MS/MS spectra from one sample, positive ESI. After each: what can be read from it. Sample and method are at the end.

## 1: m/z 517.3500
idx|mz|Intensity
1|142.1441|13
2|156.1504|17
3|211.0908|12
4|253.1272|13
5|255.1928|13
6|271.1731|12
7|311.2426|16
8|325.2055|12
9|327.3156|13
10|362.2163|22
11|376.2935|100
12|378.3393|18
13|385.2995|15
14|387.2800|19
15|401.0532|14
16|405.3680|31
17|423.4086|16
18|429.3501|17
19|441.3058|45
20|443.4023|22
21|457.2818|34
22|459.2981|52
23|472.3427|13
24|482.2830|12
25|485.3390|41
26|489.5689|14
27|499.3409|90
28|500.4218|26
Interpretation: Mass differences fit H2O to 499.3409. Formula: undetermined. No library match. Elutes at 461 s.

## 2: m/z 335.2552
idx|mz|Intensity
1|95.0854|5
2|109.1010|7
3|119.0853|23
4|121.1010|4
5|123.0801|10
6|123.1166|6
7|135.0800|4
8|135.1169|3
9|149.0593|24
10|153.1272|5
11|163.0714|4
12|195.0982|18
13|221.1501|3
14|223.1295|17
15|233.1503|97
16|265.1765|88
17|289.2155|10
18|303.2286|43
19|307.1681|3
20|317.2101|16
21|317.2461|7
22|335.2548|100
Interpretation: Mass differences fit CH4O to 303.2286, C2H6O to 289.2155. Low-mass fragments fit 123.1166 C9H15+, 119.0853 C9H11+, 109.1010 C8H13+, 95.0854 C7H11+. Formula candidates: C19H36NaO3+ 0.10. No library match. Elutes at 749 s.

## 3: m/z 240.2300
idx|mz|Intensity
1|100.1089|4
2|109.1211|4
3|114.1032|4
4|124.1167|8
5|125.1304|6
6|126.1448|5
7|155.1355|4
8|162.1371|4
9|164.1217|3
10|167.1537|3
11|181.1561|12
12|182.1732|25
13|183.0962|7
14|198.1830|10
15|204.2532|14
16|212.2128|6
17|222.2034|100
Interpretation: Mass differences fit HCl to 204.2532, C3H6 to 198.1830, C3H9N to 181.1561. Formula: undetermined. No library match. Elutes at 571 s.

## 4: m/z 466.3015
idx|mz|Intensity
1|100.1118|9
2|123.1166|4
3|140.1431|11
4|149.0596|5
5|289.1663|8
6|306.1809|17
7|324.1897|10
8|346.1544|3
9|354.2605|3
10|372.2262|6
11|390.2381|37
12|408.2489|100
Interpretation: Low-mass fragments fit 140.1431 C9H18N+, 100.1118 C6H14N+. Formula: undetermined. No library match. Elutes at 896 s.

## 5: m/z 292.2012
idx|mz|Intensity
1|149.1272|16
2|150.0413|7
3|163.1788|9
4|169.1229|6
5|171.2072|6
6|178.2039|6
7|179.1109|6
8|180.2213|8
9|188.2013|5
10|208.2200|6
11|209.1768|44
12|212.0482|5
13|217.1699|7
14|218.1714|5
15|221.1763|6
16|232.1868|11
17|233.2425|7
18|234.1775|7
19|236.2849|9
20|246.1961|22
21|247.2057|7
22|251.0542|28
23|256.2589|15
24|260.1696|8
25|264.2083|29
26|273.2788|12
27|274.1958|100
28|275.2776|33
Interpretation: Mass differences fit CO to 264.2083, CH2O2 to 246.1961. Low-mass fragments fit 169.1229 C10H17O2+. Formula: undetermined. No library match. Elutes at 540 s.

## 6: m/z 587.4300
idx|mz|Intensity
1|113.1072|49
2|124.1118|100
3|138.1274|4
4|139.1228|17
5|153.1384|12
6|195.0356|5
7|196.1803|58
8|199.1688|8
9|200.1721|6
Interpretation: Low-mass fragments fit 153.1384 C9H17N2+, 139.1228 C8H15N2+, 124.1118 C8H14N+, 113.1072 C6H13N2+. Formula: undetermined. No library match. Elutes at 708 s.

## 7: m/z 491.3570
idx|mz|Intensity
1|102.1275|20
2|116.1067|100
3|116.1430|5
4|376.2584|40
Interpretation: Low-mass fragments fit 102.1275 C6H16N+. Formula candidates: C27H47N4O4+ 0.17. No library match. Elutes at 545 s.

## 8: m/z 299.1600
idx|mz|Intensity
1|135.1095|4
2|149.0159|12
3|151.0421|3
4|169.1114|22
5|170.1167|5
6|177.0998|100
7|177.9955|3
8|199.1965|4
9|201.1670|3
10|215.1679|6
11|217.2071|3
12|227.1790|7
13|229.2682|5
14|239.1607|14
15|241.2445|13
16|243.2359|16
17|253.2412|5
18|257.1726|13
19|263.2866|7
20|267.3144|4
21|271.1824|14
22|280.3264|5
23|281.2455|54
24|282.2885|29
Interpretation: Ion formula C17H24NaO3+; adduct and structure open. This ion alone may not settle the call. Much of the strong signal is not assigned to this ion. Elutes at 768 s.

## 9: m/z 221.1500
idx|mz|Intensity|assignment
1|95.0491|1|
2|99.0804|1|C6H11O+ (loss of C8H10O)
3|107.0491|1|C7H7O+ (loss of C7H14O)
4|118.9835|1|
5|119.0491|2|C8H7O+ (loss of C6H14O)
6|123.0440|1|C7H7O2+ (loss of C7H14)
7|123.0803|1|C8H11O+ (loss of C6H10O)
8|133.0645|1|
9|135.0802|3|C9H11O+ (loss of C5H10O)
10|137.0595|4|C8H9O2+ (loss of C6H12)
11|147.0802|16|C10H11O+ (loss of C4H10O)
12|149.0594|1|C9H9O2+ (loss of C5H12)
13|149.0959|3|C10H13O+ (loss of C4H8O)
14|151.0751|16|C9H11O2+ (loss of C5H10)
15|161.0957|1|C11H13O+ (loss of C3H8O)
16|163.1115|2|C11H15O+ (loss of C3H6O)
17|165.0541|1|
18|165.0908|16|C10H13O2+ (loss of C4H8)
19|175.1114|1|C12H15O+ (loss of C2H6O)
20|177.1271|1|C12H17O+ (loss of C2H4O)
21|179.1064|2|C11H15O2+ (loss of C3H6)
22|193.1220|2|C12H17O2+ (loss of C2H4)
23|203.1426|2|C14H19O+ (loss of H2O)
24|221.1532|100|C14H21O2+ (precursor)
Interpretation: Likely formula C14H20O2 ([M+H]+, ion C14H21O2+). Estimated probability 0.74. Elutes at 819 s.

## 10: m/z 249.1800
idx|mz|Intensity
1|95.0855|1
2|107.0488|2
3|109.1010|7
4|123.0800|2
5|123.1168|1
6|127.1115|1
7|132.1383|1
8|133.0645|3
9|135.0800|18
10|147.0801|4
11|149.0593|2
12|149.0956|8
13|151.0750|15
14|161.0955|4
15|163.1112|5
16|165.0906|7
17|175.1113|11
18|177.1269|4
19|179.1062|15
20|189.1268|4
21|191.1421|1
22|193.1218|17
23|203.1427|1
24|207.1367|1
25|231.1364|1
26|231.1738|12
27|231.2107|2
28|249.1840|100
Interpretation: Low-mass fragments fit 132.1383 C7H18NO+. Formula: undetermined. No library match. Elutes at 897 s.

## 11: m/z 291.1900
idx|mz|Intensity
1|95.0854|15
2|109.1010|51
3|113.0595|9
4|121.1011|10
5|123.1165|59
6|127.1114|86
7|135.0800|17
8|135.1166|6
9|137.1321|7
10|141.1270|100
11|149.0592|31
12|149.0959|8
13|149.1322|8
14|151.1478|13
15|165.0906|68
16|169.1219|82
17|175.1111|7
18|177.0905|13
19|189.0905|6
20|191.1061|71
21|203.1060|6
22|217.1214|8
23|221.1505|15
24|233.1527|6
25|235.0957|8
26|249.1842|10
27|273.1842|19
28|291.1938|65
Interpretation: Low-mass fragments fit 151.1478 C11H19+, 149.1322 C11H17+, 137.1321 C10H17+, 135.1166 C10H15+, 123.1165 C9H15+, 121.1011 C9H13+, 109.1010 C8H13+, 95.0854 C7H11+. Formula candidates: C13H27N2O5+ 0.26. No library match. Elutes at 789 s.

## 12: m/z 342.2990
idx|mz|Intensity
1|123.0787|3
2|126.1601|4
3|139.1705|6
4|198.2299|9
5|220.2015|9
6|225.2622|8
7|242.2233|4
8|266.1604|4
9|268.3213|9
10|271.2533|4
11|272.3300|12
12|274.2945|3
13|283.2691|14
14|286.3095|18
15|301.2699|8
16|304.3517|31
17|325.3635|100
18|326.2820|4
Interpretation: Ion formula C20H40NO3+; adduct and structure open. This scan alone may not settle the call. Much of the strong signal is not assigned to this ion. Elutes at 862 s.

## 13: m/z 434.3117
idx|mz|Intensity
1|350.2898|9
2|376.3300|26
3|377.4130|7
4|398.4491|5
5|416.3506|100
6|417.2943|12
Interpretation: Ion formula probably C23H40N5O3+. This ion alone may not settle the call. Much of the strong signal is not assigned to this ion. Elutes at 589 s.

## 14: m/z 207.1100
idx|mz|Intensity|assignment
1|95.0854|2|C7H11+ (loss of C4H4N2O2)
2|109.1010|3|C8H13+ (loss of C3H2N2O2)
3|123.0550|13|C6H7N2O+ (loss of C5H8O)
4|123.0800|2|C8H11O+ (loss of C3H4N2O)
5|123.1165|4|C9H15+ (loss of C2N2O2)
6|124.0390|11|C6H6NO2+ (loss of C5H9N)
7|125.0707|2|C6H9N2O+ (loss of C5H6O)
8|133.0648|1|C9H9O+ (loss of C2H6N2O)
9|133.1010|1|C10H13+ (loss of CH2N2O2)
10|135.0802|2|C9H11O+ (loss of C2H4N2O)
11|137.0961|1|C9H13O+ (loss of C2H2N2O)
12|137.1321|3|
13|147.0802|1|C10H11O+ (loss of CH4N2O)
14|147.1166|1|
15|149.0957|4|C10H13O+ (loss of CH2N2O)
16|149.1322|1|
17|151.0502|3|C7H7N2O2+ (loss of C4H8)
18|151.0752|4|C9H11O2+ (loss of C2H4N2)
19|151.1106|1|C10H15O+ (loss of CN2O)
20|151.1477|2|
21|161.0957|3|
22|163.1113|1|
23|165.0908|2|C10H13O2+ (loss of CH2N2)
24|179.1068|1|
25|189.0908|1|
26|189.1270|2|
27|189.1630|1|
28|207.1124|100|C11H15N2O2+ (precursor)
Interpretation: Likely formula C11H14N2O2 ([M+H]+, ion C11H15N2O2+). Estimated probability 0.85. Elutes at 677 s.

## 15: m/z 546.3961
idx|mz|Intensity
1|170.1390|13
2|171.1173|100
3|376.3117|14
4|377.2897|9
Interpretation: Low-mass fragments fit 171.1173 C13H15+, 170.1390 C7H16N5+. Formula: undetermined. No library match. Elutes at 504 s.

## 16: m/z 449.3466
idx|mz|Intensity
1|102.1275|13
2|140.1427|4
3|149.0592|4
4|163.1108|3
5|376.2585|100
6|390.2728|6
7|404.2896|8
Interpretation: Low-mass fragments fit 102.1275 C6H16N+. Formula candidates: C25H45N4O3+ 0.28. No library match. Elutes at 572 s.

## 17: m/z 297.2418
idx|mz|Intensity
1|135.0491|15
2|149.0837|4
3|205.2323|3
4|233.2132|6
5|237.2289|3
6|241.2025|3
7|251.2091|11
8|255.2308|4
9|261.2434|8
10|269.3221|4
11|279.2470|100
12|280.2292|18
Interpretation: Ion formula C18H33O3+; adduct and structure open. This scan alone may not settle the call. Much of the strong signal is not assigned to this ion. Elutes at 811 s.

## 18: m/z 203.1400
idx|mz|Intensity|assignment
1|107.0491|1|C7H7O+ (loss of C7H12)
2|119.0854|1|C9H11+ (loss of C5H8O)
3|133.0645|3|C9H9O+ (loss of C5H10)
4|133.1008|1|C10H13+ (loss of C4H6O)
5|135.0802|5|C9H11O+ (loss of C5H8)
6|147.0801|3|C10H11O+ (loss of C4H8)
7|147.1166|2|C11H15+ (loss of C3H4O)
8|161.0956|3|C11H13O+ (loss of C3H6)
9|161.1322|2|C12H17+ (loss of C2H2O)
10|174.0988|1|
11|175.0751|5|
12|175.1113|8|C12H15O+ (loss of C2H4)
13|175.1473|1|C13H19+ (loss of CO)
14|185.1320|1|C14H17+ (loss of H2O)
15|203.1425|100|C14H19O+ (precursor)
Interpretation: Likely formula C14H18O ([M+H]+, ion C14H19O+). Estimated probability 0.79. Elutes at 587 s.

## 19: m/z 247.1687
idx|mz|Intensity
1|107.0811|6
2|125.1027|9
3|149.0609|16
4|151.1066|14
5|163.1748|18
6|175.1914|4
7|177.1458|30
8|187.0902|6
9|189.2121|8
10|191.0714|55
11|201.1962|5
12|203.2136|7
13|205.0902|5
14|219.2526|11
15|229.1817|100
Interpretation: Ion formula C16H23O2+; adduct and structure open. This scan alone may not settle the call. Much of the strong signal is not assigned to this ion. Elutes at 865 s.

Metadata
Species: Homo sapiens
Instrument: LTQ Orbitrap Velos
Material: primary human airway epithelial cells
Treatment: mock infection
Time: 0 h
Method: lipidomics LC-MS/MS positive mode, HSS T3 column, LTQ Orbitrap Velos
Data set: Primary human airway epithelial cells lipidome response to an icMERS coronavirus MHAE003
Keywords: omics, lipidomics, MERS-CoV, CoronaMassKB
